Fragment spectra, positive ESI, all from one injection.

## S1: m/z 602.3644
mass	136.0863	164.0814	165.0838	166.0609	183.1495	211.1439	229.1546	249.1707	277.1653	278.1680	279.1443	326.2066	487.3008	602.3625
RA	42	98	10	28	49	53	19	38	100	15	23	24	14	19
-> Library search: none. Formula: undetermined. Fragments with one fitting formula: 136.0863 C7H10N3+. It comes off at 289 s.

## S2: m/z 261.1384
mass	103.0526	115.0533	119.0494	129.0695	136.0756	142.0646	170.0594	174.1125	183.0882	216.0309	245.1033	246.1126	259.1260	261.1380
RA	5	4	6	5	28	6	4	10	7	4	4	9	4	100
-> Ion formula probably C18H17N2+. It comes off at 521 s.

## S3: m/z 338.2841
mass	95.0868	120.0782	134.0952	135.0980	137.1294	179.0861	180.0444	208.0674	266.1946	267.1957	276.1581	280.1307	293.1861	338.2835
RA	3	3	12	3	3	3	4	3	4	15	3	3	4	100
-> Ion formula probably C24H36N+. It comes off at 633 s.

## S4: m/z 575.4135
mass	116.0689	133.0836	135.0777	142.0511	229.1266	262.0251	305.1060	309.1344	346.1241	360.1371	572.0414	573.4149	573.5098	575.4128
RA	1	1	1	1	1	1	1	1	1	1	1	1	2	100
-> Ion formula probably C29H60NaO9+. Another ion of the same compound would help confirm this. It comes off at 568 s.

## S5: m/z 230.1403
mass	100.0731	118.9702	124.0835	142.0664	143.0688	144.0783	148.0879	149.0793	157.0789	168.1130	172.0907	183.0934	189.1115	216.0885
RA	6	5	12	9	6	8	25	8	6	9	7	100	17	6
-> Ion formula probably C12H16N5+. This spectrum alone may not be enough to confirm it. It comes off at 499 s.

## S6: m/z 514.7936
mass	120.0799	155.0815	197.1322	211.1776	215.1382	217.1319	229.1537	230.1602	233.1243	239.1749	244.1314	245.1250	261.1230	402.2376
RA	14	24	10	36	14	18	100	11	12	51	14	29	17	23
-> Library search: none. Formula: undetermined. Fragments with one fitting formula: 120.0799 C8H10N+. It comes off at 364 s.

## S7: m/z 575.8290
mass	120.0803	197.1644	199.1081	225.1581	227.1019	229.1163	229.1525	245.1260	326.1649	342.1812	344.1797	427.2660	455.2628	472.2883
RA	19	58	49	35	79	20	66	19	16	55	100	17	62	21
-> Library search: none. Formula: undetermined. Fragments with one fitting formula: 120.0803 C8H10N+. It comes off at 352 s.

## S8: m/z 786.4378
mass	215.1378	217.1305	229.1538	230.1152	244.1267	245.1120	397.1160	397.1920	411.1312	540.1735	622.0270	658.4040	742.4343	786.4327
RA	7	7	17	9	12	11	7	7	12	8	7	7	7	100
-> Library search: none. Formula: undetermined. It comes off at 447 s.

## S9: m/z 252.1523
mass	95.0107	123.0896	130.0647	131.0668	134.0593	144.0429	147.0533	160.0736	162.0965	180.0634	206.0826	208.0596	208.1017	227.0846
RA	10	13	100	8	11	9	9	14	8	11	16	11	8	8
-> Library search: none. Formula: undetermined. It comes off at 429 s.

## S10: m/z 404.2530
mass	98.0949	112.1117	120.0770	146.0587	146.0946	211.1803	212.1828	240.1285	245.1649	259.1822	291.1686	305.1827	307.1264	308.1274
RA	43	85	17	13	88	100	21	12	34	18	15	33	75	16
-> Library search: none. Formula: undetermined. Fragments with one fitting formula: 112.1117 C7H14N+. It comes off at 381 s.

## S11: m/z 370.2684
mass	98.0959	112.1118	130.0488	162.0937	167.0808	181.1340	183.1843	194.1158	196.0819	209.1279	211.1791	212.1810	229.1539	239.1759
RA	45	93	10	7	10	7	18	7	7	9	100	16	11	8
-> Ion formula probably C19H36N3O4+. A better scan would help confirm this. It comes off at 360 s.
Assigned peaks: m/z 98.0959 C6H12N+; m/z 112.1118 C7H14N+; m/z 130.0488 C5H8NO3+; m/z 167.0808 C8H11N2O2+; m/z 183.1843 C11H23N2+; m/z 194.1158 C11H16NO2+; m/z 209.1279 C11H17N2O2+; m/z 211.1791 C12H23N2O+; m/z 229.1539 C11H21N2O3+

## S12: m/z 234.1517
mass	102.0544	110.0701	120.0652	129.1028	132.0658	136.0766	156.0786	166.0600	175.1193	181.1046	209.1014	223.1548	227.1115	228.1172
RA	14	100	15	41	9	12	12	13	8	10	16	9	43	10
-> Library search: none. Formula: undetermined. Fragments with one fitting formula: 102.0544 C4H8NO2+. It comes off at 94 s.

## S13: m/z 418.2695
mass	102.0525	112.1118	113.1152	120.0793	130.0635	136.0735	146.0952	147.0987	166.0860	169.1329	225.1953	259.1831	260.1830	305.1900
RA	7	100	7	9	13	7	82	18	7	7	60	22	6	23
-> Ion formula probably C23H36N3O4+. It comes off at 404 s.
Assigned peaks: m/z 112.1118 C7H14N+; m/z 120.0793 C8H10N+; m/z 146.0952 C10H12N+; m/z 166.0860 C9H12NO2+; m/z 169.1329 C9H17N2O+; m/z 225.1953 C13H25N2O+; m/z 305.1900 C22H25O+
Structure candidates for C23H35N3O4 [M+H]+, most likely first: 38% CCC(C)C(N)C(=O)NCC1CCC(C(=O)NC(Cc2ccccc2)C(=O)O)CC1; 62% other

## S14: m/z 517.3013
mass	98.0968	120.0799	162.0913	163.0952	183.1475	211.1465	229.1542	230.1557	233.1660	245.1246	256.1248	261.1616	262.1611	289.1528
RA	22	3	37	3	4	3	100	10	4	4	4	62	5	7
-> Ion C27H41N4O6+, likely [M+H]+ of C27H40N4O6; structure open. It comes off at 338 s.
Assigned peaks: m/z 98.0968 C6H12N+; m/z 162.0913 C10H12NO+; m/z 229.1542 C11H21N2O3+; m/z 261.1616 C20H21+; m/z 289.1528 C16H21N2O3+

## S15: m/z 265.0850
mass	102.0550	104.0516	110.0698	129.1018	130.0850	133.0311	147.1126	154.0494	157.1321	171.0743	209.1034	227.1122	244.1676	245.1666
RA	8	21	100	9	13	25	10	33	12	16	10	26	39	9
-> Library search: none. Formula: undetermined. Fragments with one fitting formula: 147.1126 C6H15N2O2+, 129.1018 C6H13N2O+, 102.0550 C4H8NO2+. It comes off at 169 s.

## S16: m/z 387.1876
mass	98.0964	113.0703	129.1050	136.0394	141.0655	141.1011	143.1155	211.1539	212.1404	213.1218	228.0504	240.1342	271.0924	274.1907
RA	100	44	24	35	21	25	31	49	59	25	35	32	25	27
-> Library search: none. Formula: undetermined. Losses from the precursor: C6H8O6 to 211.1539. Fragments with one fitting formula: 141.0655 C6H9N2O2+, 113.0703 C5H9N2O+, 98.0964 C6H12N+. It comes off at 161 s.

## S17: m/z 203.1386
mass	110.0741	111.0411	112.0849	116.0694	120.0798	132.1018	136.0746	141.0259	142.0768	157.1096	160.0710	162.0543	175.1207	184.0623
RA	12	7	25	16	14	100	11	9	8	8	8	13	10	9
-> Ion formula probably C9H19N2O3+. Likely class: Carboxylic acids and derivatives. It comes off at 138 s.
Assigned peaks: m/z 116.0694 C5H10NO2+ loss of C4H9NO; m/z 120.0798 C8H10N+ loss of CH9NO3; m/z 132.1018 C6H14NO2+ loss of C3H5NO; m/z 136.0746 C8H10NO+ loss of CH9NO2
Structure candidates for C9H18N2O3 [M+H]+, most likely first: 10% Ala-Ile, CCC(C)C(NC(=O)C(C)N)C(=O)O; 4% Ala-Leu, CC(C)CC(NC(=O)C(C)N)C(=O)O; 86% other

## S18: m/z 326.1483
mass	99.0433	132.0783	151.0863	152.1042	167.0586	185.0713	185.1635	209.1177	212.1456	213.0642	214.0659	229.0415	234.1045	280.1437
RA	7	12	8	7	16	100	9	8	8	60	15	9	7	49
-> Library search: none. Formula: undetermined. Fragments with one fitting formula: 151.0863 C8H11N2O+. It comes off at 535 s.

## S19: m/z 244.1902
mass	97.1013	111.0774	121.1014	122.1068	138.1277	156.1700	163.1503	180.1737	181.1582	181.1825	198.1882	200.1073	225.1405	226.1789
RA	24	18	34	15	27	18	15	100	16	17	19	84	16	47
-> Ion C13H26NO3+, likely [M+H]+ of C13H25NO3; structure open. It comes off at 387 s.
Assigned peaks: m/z 97.1013 C7H13+; m/z 121.1014 C9H13+; m/z 138.1277 C9H16N+; m/z 180.1737 C12H22N+ loss of CH2O2 + H2O; m/z 181.1582 C12H21O+ loss of CH5NO2; m/z 226.1789 C13H24NO2+ loss of H2O
Structure candidates for C13H25NO3 [M+H]+, most likely first: 41% N-Undecanoylglycine, CCCCCCCCCCC(=O)NCC(=O)O; 59% other

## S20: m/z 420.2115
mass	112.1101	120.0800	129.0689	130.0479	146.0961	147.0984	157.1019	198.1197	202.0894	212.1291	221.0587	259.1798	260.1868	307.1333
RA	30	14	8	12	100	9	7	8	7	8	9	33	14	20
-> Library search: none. Formula: undetermined. Fragments with one fitting formula: 146.0961 C10H12N+, 129.0689 C10H9+, 120.0800 C8H10N+. It comes off at 434 s.

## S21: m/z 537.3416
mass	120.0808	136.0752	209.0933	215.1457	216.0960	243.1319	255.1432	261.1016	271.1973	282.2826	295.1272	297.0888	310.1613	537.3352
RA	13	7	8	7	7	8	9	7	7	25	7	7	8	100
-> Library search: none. Formula: undetermined. Fragments with one fitting formula: 136.0752 C8H10NO+, 120.0808 C8H10N+. It comes off at 511 s.

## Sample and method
Species: Staphylococcus aureus
Acquired on: maXis
Preparation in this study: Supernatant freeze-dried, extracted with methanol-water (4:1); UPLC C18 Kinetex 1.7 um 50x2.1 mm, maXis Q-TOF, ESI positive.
Extract: methanol-water (4:1)
Treatment: monoculture
Material: culture supernatant
Time: day 6
Medium: BHI broth, anaerobic
Strain: JE2
Data set: C.acnes and S.aureus BHI coculture
Accession: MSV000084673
